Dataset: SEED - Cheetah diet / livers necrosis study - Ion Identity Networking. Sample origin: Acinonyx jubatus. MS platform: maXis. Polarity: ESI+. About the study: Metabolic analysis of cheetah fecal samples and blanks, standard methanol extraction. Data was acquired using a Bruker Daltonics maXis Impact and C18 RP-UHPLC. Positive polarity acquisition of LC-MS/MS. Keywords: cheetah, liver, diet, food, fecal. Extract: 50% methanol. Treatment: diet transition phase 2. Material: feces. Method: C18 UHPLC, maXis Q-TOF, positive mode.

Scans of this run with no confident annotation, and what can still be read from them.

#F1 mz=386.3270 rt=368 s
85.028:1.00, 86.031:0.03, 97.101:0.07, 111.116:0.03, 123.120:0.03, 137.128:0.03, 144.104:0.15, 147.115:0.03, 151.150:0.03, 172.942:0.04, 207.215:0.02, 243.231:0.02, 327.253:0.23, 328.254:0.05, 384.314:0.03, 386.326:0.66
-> Ion formula C22H44NO4+; adduct and structure open. A better scan would help confirm this.
Fragment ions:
  85.028 C4H5O2+
  97.101 C7H13+
  327.253 C19H35O4+
  386.326 C22H44NO4+ precursor

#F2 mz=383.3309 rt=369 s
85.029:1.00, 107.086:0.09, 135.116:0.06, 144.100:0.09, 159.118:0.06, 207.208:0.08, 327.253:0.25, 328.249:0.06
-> Ion formula C27H43O+; adduct and structure open. A better scan would help confirm this. Much of the strong signal is not assigned to this ion.

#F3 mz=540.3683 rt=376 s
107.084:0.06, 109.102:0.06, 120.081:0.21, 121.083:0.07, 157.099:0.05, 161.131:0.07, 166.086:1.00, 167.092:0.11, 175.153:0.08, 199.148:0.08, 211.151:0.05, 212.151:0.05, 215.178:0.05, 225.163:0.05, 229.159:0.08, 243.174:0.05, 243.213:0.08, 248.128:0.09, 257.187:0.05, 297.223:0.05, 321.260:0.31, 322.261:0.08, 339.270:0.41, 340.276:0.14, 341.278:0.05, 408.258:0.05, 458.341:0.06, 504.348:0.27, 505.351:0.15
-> [M+H]+ of C33H49NO5, probably Phe-DCA, CC(CCC(=O)NC(Cc1ccccc1)C(=O)O)C1CCC2C3CCC4CC(O)CCC4(C)C3CC(O)C12C.
Possible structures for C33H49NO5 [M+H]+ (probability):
  71% Phe-DCA, CC(CCC(=O)NC(Cc1ccccc1)C(=O)O)C1CCC2C3CCC4CC(O)CCC4(C)C3CC(O)C12C
  4% Phenylalanine conjugated chenodeoxycholic acid, CC(CCC(=O)NC(Cc1ccccc1)C(=O)O)C1CCC2C3C(O)CC4CC(O)CCC4(C)C3CCC12C
  25% none of these
Fragment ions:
  109.102 C8H13+
  120.081 C8H10N+ phenylalanine immonium
  166.086 C9H12NO2+ (*NC(Cc1ccccc1)C(=O)O)
  199.148 C15H19+
  225.163 C17H21+
  229.159 C16H21O+
  243.174 C17H23O+
  248.128 C14H18NO3+ (*C(C)CCC(=O)NC(Cc1ccccc1)C(=O)O)
  340.276 C24H36O+•
  458.341 C32H44NO+
  504.348 C33H46NO3+

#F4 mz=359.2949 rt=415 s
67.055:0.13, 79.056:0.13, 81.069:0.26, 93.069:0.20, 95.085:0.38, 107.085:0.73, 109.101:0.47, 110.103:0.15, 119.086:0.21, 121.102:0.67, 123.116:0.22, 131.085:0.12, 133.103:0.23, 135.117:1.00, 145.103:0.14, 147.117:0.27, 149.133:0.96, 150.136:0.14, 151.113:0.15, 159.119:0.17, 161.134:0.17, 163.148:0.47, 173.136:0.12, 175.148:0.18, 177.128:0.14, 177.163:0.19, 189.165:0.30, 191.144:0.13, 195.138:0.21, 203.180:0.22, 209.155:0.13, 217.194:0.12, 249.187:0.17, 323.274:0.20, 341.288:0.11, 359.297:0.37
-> Tentatively Lithocholic acid, CC(CCC(=O)O)C1CCC2C3CCC4CC(O)CCC4(C)C3CCC12C (C24H40O3, [M+H-H2O]+).
Possible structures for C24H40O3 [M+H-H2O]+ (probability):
  59% Lithocholic acid, CC(CCC(=O)O)C1CCC2C3CCC4CC(O)CCC4(C)C3CCC12C
  4% CC(CCC(=O)O)C1CCC2C3CCC4CCCC(O)C4(C)C3CCC12C
  3% 7alpha-Hydroxy-5beta-cholan-24-oic Acid, CC(CCC(=O)O)C1CCC2C3C(O)CC4CCCCC4(C)C3CCC12C
  34% none of these
Fragment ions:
  67.055 C5H7+
  81.069 C6H9+
  93.069 C7H9+
  95.085 C7H11+
  107.085 C8H11+
  109.101 C8H13+
  119.086 C9H11+
  121.102 C9H13+
  123.116 C9H15+
  131.085 C10H11+
  135.117 C10H15+
  147.117 C11H15+
  149.133 C11H17+
  163.148 C12H19+
  175.148 C13H19+
  177.128 C12H17O+
  177.163 C13H21+
  191.144 C13H19O+
  195.138 C12H19O2+
  203.180 C15H23+
  217.194 C16H25+
  323.274 C24H35+
  359.297 C24H39O2+ precursor

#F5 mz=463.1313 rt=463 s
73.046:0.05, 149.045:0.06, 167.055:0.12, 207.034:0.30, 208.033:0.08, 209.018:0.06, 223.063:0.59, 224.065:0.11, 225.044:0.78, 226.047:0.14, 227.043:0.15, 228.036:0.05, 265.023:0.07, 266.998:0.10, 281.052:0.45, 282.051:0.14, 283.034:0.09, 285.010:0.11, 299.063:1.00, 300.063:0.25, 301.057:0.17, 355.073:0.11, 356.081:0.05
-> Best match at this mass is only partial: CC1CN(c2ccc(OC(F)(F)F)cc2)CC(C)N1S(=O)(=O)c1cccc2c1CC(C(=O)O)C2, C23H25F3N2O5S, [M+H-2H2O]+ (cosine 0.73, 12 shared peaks). No formula scored well.

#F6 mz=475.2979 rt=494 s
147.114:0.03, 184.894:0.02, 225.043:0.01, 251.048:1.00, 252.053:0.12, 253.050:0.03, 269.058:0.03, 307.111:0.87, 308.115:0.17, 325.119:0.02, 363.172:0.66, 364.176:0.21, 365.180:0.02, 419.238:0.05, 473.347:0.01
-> Tentatively bis(2,4-ditert-butylphenyl) hydrogen phosphate, CC(C)(C)c1ccc(OP(=O)(O)Oc2ccc(C(C)(C)C)cc2C(C)(C)C)c(C(C)(C)C)c1 (C28H43O4P, [M+H]+). A better scan would help confirm this.
Possible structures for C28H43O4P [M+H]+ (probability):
  54% bis(2,4-ditert-butylphenyl) hydrogen phosphate, CC(C)(C)c1ccc(OP(=O)(O)Oc2ccc(C(C)(C)C)cc2C(C)(C)C)c(C(C)(C)C)c1
  46% none of these
Fragment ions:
  251.048 C12H12O4P+
  363.172 C20H28O4P+

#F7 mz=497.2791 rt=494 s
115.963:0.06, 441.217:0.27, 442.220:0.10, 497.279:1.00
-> Tentatively bis(2,4-ditert-butylphenyl) hydrogen phosphate, CC(C)(C)c1ccc(OP(=O)(O)Oc2ccc(C(C)(C)C)cc2C(C)(C)C)c(C(C)(C)C)c1 (C28H43O4P, [M+Na]+). This ion alone may not settle the call.
Fragment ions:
  441.217 C24H35NaO4P+
  497.279 C28H43NaO4P+ precursor

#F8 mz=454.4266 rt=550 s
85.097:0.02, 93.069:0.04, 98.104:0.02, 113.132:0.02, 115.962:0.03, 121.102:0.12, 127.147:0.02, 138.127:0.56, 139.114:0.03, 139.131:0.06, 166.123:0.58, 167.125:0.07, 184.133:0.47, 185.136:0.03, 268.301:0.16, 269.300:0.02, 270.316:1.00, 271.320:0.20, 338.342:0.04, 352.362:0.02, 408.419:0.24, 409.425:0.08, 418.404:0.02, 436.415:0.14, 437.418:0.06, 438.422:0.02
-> Tentatively 10-(octadecylamino)-10-oxodecanoic acid, CCCCCCCCCCCCCCCCCCNC(=O)CCCCCCCCC(=O)O or a related isomer (C28H55NO3, [M+H]+).
Possible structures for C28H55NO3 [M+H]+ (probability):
  69% 10-(octadecylamino)-10-oxodecanoic acid, CCCCCCCCCCCCCCCCCCNC(=O)CCCCCCCCC(=O)O
  31% none of these
Fragment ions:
  121.102 C9H13+
  138.127 C9H16N+
  166.123 C10H16NO+
  184.133 C10H18NO2+
  270.316 C18H40N+
  408.419 C27H54NO+
  436.415 C28H54NO2+

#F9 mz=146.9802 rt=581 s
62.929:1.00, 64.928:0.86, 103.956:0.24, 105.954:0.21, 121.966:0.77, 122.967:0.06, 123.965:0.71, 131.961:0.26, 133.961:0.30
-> Reads as inorganic or metal-containing ion.

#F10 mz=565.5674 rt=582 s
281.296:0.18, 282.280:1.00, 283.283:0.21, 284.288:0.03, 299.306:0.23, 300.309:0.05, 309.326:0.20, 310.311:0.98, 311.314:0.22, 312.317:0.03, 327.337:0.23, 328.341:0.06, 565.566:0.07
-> Likely N-[2-(hexadecanoylamino)ethyl]octadecanamide, CCCCCCCCCCCCCCCCCC(=O)NCCNC(=O)CCCCCCCCCCCCCCC or a close isomer (C36H72N2O2, [M+H]+).
Possible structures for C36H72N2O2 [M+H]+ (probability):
  73% N-[2-(hexadecanoylamino)ethyl]octadecanamide, CCCCCCCCCCCCCCCCCC(=O)NCCNC(=O)CCCCCCCCCCCCCCC
  27% none of these
Fragment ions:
  281.296 C18H37N2+
  282.280 C18H36NO+
  299.306 C18H39N2O+
  309.326 C20H41N2+
  310.311 C20H40NO+
  327.337 C20H43N2O+
  565.566 C36H73N2O2+ precursor

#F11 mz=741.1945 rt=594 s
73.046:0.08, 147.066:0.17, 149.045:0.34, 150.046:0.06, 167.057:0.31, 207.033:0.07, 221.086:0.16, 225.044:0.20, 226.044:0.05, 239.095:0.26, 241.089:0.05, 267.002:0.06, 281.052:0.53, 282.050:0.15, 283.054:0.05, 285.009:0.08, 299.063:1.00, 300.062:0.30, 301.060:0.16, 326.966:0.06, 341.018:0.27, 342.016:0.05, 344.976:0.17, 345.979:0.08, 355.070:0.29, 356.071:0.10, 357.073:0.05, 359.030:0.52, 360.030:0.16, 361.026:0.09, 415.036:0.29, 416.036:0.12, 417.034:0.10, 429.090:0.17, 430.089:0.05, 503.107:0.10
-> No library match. No formula scored well. Small ions: 149.045 C5H9O5+, 147.066 C7H7N4+.

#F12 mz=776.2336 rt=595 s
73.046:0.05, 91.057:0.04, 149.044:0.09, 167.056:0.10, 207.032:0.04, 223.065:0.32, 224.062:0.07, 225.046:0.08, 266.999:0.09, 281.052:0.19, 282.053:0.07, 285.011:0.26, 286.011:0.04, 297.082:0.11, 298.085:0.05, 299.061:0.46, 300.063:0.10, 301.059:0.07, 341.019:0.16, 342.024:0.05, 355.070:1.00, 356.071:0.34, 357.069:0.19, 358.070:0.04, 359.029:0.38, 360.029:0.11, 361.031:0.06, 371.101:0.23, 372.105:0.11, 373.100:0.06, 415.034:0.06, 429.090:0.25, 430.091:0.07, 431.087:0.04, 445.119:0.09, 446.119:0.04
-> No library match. No formula scored well. Small ions: 167.056 C6H7N4O2+, 149.044 C5H9O5+.

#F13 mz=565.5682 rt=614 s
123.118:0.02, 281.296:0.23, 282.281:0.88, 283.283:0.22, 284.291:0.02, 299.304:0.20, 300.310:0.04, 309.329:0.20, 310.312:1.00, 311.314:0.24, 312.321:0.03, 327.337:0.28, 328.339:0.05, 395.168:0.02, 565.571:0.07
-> Best ion formula, uncertain: C36H73N2O2+. This spectrum alone may not be enough to confirm it.

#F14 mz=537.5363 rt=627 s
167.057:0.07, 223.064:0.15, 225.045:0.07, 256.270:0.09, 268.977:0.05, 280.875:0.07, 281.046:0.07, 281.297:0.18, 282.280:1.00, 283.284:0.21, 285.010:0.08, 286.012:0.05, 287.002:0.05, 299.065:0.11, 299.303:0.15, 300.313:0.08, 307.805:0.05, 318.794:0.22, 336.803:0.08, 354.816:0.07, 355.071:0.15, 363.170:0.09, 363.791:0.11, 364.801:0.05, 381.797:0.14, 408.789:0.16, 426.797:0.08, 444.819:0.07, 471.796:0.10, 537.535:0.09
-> Likely formula C34H68N2O2 ([M+H]+, ion C34H69N2O2+).

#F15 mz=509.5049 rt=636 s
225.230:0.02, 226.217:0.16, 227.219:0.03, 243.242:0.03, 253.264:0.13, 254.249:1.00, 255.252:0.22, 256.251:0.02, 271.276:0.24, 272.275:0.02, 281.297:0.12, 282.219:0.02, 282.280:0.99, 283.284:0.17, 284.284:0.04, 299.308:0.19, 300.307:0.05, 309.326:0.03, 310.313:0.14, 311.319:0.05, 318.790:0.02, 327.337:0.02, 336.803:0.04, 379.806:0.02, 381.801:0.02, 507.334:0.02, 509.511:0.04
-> Ion formula C32H65N2O2+; adduct and structure open. A better scan would help confirm this.

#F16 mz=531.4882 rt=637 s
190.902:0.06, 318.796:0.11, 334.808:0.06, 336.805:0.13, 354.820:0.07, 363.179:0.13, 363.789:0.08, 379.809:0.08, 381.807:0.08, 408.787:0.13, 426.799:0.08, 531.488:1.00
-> Ion formula C32H64N2NaO2+; adduct and structure open. This ion alone may not settle the call.
